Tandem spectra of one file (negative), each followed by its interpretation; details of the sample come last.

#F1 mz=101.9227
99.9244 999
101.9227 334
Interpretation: Likely inorganic or metal-containing ion. A better scan would help confirm this. The spectrum may be mixed. tR 2.5 min. CE 21.5.

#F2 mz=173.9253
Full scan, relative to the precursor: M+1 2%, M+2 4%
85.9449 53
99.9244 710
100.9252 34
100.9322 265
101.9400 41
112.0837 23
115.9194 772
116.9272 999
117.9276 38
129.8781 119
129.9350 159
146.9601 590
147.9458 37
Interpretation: Likely inorganic or metal-containing ion. tR 2.5 min. CE 21.5.

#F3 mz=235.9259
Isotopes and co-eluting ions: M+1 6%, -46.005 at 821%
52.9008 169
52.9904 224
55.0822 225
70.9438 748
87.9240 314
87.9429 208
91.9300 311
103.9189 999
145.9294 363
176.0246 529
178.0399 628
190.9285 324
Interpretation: Likely inorganic or metal-containing ion. tR 2.5 min. CE 21.5.

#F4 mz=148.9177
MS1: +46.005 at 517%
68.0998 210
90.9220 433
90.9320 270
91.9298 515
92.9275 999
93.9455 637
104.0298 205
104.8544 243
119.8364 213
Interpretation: Likely inorganic or metal-containing ion. tR 2.5 min. CE 21.5.

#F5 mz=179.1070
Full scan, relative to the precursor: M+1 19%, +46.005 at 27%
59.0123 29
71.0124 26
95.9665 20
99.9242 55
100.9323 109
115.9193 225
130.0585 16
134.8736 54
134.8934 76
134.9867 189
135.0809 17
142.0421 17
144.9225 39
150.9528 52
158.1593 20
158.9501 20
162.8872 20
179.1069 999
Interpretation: Likely inorganic or metal-containing ion. A better scan would help confirm this. tR 2.5 min. CE 21.5.

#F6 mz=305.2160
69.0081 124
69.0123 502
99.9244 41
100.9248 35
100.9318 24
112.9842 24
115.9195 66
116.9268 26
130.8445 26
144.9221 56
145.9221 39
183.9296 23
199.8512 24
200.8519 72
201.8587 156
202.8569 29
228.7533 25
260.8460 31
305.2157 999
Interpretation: Ion formula C16H33O3S-; adduct and structure open. A better scan would help confirm this. The spectrum may be mixed. tR 2.5 min. CE 21.5.

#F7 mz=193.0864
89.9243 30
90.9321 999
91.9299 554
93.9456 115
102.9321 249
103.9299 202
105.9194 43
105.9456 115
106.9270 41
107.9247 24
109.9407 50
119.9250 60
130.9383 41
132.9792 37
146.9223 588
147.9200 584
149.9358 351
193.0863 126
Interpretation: Likely inorganic or metal-containing ion. The spectrum may be mixed. tR 2.5 min. CE 21.5.

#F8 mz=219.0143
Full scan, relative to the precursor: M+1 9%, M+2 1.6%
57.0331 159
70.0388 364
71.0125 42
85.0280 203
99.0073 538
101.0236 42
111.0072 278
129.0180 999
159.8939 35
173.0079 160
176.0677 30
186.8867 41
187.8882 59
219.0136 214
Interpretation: Tentative composition C7H7O8-. tR 2.5 min. CE 21.5.

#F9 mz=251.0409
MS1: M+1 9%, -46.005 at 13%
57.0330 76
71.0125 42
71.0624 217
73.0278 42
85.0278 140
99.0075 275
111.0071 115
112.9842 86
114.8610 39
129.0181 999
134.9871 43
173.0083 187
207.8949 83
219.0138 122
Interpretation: Ion formula C8H11O9-; adduct and structure open. tR 2.5 min. CE 21.5.

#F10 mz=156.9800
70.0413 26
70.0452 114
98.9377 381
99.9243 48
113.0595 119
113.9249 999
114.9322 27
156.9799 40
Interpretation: Likely inorganic or metal-containing ion. tR 2.5 min. CE 21.5.

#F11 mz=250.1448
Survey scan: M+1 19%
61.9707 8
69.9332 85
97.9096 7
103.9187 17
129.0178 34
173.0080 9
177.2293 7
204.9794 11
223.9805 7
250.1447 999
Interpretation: Likely inorganic or metal-containing ion. A better scan would help confirm this. tR 2.5 min. CE 21.5.

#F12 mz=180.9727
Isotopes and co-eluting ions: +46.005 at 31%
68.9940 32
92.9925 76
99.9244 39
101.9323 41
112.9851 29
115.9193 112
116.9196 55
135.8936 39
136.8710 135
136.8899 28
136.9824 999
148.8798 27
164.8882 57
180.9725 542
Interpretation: Likely inorganic or metal-containing ion. tR 2.5 min. CE 21.5.

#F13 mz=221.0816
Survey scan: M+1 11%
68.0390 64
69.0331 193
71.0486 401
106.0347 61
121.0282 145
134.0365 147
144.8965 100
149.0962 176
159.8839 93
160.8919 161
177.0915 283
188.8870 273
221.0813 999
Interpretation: Tentatively Monobutyl phthalate, CCCCOC(=O)c1ccccc1C(=O)O (C12H14O4, [M-H]-). tR 2.5 min. CE 21.5.

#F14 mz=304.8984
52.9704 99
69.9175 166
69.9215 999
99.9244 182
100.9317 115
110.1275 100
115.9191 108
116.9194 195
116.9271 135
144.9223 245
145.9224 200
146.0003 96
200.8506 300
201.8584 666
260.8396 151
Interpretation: Likely inorganic or metal-containing ion. The spectrum may be mixed. tR 2.5 min. CE 21.5.

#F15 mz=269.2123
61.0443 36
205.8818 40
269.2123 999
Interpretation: Tentative composition C16H29O3-. A better scan would help confirm this. tR 2.5 min. CE 21.5.

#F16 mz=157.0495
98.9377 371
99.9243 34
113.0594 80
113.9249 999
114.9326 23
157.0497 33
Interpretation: Likely inorganic or metal-containing ion. The spectrum may be mixed. tR 2.5 min. CE 21.5.

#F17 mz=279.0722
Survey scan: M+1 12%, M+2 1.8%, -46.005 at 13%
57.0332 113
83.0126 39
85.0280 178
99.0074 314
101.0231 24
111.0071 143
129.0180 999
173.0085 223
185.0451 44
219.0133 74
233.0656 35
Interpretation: Ion formula C10H15O9-; adduct and structure open. tR 2.5 min. CE 21.5.

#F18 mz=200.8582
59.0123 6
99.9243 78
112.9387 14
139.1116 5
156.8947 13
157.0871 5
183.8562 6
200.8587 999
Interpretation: Likely inorganic or metal-containing ion. tR 2.5 min. CE 21.5.

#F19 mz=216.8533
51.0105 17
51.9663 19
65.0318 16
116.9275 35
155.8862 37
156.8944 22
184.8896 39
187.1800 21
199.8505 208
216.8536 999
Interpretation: Likely inorganic or metal-containing ion. tR 2.6 min. CE 21.5.

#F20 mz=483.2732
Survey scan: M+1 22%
152.9944 68
255.2329 601 C16H31O2-
286.2515 21
483.2724 999 C22H44O9P- precursor
Interpretation: Tentatively the lipid LPG 16:0 (C22H45O9P, [M-H]-). tR 2.6 min. CE 21.5.

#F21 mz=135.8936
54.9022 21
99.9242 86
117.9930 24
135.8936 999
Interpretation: Likely inorganic or metal-containing ion. A better scan would help confirm this. tR 2.6 min. CE 21.5.

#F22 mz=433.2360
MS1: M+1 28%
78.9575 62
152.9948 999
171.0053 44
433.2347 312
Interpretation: Tentative composition C21H38O7P-. A better scan would help confirm this. tR 2.6 min. CE 21.5.

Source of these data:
Species: Solanum lycopersicum
Instrument: Thermo Q Exactive Plus Orbitrap
Material: roots
Strain: Moneymaker
Extract: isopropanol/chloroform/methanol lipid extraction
Method: C30 reversed phase, negative mode
Treatment: hypoxia (48 h waterlogging)
Run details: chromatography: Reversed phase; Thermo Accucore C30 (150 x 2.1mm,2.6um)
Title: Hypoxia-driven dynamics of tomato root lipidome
